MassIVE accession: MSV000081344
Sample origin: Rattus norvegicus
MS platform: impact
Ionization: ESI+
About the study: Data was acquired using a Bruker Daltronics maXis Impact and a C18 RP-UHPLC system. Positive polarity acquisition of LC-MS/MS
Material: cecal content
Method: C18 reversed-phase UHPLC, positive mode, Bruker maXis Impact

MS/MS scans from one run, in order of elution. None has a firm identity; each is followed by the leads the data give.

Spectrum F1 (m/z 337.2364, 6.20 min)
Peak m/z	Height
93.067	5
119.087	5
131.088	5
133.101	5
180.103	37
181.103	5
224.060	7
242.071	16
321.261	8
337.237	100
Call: Best ion formula, uncertain: C18H34NaO4+. This scan alone may not settle the call.

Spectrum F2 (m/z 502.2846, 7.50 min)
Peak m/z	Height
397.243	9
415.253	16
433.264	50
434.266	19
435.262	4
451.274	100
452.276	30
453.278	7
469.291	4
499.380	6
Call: Ranked ion formulas (unconfirmed): C25H44NO7S+ (score 0.22, explains 87%).

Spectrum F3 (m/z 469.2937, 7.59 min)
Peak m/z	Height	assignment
98.984	42	H4O4P+
155.011	100	C3H8O5P+
173.022	11	C3H10O6P+
229.048	6	C6H14O7P+
357.237	4
Call: Tentatively the lipid LPG O-16:1 (C22H45O8P, [M+H]+). Estimated probability 0.69.

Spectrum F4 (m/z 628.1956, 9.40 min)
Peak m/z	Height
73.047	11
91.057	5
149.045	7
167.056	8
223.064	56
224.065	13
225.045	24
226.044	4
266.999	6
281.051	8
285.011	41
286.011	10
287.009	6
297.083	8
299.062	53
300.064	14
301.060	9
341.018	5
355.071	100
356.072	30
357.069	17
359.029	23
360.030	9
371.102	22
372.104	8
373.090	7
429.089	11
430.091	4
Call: Likely siloxane background ion. Estimated probability 0.95.

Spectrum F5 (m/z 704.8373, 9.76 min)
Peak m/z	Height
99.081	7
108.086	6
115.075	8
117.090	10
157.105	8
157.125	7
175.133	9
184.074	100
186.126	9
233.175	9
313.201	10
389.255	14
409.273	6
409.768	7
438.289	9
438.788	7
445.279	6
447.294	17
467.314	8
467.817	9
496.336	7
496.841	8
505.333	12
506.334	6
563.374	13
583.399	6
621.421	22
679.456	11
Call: Likely siloxane background ion. This scan alone may not settle the call. Estimated probability 0.91.

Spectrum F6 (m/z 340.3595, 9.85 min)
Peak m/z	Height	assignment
88.075	11	C4H10NO+
95.087	4	C7H11+
340.359	100	C22H46NO+ precursor
Call: C22H46NO+; most likely C22H45NO as [M+H]+. No structure assigned. This scan alone may not settle the call. Estimated probability 0.90.
Possible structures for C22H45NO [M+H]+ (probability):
- 4-octadecylmorpholine, CCCCCCCCCCCCCCCCCCN1CCOCC1 13%
- none of these 87%

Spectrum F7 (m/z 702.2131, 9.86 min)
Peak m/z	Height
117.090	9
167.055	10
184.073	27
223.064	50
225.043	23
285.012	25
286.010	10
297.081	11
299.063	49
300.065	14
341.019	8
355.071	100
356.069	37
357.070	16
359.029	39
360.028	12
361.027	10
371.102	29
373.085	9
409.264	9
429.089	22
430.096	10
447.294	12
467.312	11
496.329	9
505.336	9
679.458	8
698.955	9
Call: Likely siloxane background ion. Estimated probability 0.95.

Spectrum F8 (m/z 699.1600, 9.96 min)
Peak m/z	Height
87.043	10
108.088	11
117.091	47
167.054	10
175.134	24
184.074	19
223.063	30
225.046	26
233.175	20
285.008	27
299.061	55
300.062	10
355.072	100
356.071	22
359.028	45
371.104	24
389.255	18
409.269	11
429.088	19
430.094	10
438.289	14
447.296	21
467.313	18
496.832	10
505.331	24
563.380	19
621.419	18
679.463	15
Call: Likely siloxane background ion. Estimated probability 0.95.

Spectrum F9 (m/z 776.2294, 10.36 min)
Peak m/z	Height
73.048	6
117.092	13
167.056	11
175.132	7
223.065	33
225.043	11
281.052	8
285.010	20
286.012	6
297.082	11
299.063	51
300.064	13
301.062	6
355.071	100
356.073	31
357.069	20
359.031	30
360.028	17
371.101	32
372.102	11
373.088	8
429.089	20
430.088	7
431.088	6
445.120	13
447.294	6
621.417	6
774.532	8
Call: Likely siloxane background ion. Estimated probability 0.95.

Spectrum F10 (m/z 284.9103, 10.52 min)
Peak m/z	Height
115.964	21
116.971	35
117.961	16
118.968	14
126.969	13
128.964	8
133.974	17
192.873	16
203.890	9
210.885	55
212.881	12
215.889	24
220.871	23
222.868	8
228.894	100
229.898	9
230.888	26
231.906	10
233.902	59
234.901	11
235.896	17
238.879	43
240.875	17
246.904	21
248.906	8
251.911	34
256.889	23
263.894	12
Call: Likely inorganic or metal-containing ion. Estimated probability 0.80.

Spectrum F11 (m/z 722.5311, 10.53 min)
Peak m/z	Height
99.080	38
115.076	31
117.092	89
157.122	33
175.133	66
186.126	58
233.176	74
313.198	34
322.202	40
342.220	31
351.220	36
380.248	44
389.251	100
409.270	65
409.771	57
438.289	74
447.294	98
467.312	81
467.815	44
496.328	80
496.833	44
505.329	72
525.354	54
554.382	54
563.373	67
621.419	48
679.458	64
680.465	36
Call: Small ions: 117.092 C6H13O2+, 115.076 C6H11O2+.

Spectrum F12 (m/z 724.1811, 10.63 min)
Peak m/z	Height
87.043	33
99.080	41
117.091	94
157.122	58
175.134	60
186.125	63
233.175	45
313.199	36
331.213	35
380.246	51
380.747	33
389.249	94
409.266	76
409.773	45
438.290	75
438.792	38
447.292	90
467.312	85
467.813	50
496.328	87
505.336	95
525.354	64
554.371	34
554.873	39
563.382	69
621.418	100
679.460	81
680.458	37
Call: Small ions: 117.091 C6H13O2+, 87.043 C4H7O2+.

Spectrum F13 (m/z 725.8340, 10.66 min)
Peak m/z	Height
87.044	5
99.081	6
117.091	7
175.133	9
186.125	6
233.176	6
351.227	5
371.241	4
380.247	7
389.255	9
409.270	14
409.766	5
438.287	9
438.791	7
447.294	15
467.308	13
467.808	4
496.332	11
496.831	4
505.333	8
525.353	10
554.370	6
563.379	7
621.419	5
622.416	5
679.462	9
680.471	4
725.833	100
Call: Small ions: 99.081 C6H11O+, 87.044 C4H7O2+.

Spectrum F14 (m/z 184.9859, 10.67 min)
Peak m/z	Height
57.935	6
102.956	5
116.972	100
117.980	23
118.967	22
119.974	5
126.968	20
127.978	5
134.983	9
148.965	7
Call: Likely inorganic or metal-containing ion. Estimated probability 0.80.

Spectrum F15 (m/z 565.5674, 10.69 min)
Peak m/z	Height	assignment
281.299	16
282.281	96	C18H36NO+
283.285	16
299.306	29	C18H39N2O+
300.311	9
309.328	9	C20H41N2+
310.311	100	C20H40NO+
311.317	22
327.336	17	C20H43N2O+
328.341	7
563.378	6
565.568	8	C36H73N2O2+ precursor
Call: [M+H]+ of C36H72N2O2; probably N-[2-(hexadecanoylamino)ethyl]octadecanamide, CCCCCCCCCCCCCCCCCC(=O)NCCNC(=O)CCCCCCCCCCCCCCC or a near isomer. Estimated probability 0.73.
Possible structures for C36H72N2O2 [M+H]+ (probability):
- N-[2-(hexadecanoylamino)ethyl]octadecanamide, CCCCCCCCCCCCCCCCCC(=O)NCCNC(=O)CCCCCCCCCCCCCCC 73%
- none of these 27%

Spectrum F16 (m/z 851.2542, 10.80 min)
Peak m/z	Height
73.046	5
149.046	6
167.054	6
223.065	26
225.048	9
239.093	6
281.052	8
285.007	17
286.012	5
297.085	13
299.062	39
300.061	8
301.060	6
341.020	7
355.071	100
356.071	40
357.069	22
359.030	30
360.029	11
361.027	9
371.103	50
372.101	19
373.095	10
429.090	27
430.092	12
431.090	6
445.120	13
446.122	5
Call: Likely siloxane background ion. Estimated probability 0.95.

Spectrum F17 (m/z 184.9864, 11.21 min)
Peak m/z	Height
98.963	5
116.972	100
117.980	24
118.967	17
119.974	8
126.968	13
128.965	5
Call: Likely inorganic or metal-containing ion. Estimated probability 0.80.

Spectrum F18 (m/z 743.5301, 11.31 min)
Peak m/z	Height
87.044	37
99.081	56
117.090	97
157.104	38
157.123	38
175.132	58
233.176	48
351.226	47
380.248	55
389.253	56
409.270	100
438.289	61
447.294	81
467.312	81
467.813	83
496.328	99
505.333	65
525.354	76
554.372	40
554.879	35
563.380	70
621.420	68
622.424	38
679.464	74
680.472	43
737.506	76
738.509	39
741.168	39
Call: Small ions: 157.123 C9H17O2+, 87.044 C4H7O2+.

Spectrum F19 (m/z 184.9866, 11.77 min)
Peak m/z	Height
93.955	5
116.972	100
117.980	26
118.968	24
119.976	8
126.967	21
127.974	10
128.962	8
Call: Likely inorganic or metal-containing ion. Estimated probability 0.80.
